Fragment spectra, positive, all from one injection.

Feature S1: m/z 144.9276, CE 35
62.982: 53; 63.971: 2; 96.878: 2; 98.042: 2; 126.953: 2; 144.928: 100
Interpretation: Likely inorganic or metal-containing ion. Confidence 0.65. Eluted at 7.2 min.

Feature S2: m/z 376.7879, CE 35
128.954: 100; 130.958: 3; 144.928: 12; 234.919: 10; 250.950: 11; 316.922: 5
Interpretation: Likely inorganic or metal-containing ion. Confidence 0.80. The spectrum may be mixed. Eluted at 7.2 min.

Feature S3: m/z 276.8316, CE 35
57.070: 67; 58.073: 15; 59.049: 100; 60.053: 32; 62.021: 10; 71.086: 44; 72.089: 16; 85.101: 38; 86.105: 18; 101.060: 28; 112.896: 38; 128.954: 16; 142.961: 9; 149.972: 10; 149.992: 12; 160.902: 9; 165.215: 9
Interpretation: Low-mass fragments fit 71.086 C5H11+, 59.049 C3H7O+, 57.070 C4H9+. The spectrum may be mixed. Eluted at 7.2 min.

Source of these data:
Organism: Vibrio cholerae
MS platform: Thermo Fusion Orbitrap
Study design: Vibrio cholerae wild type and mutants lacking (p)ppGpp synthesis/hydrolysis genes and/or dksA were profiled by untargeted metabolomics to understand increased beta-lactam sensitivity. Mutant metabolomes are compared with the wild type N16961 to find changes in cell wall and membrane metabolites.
Method: hilic pos
Genotype: wild type
Material: bacterial cells
Strain: N16961 background
This injection: sample source: Bacterial origin
Dataset: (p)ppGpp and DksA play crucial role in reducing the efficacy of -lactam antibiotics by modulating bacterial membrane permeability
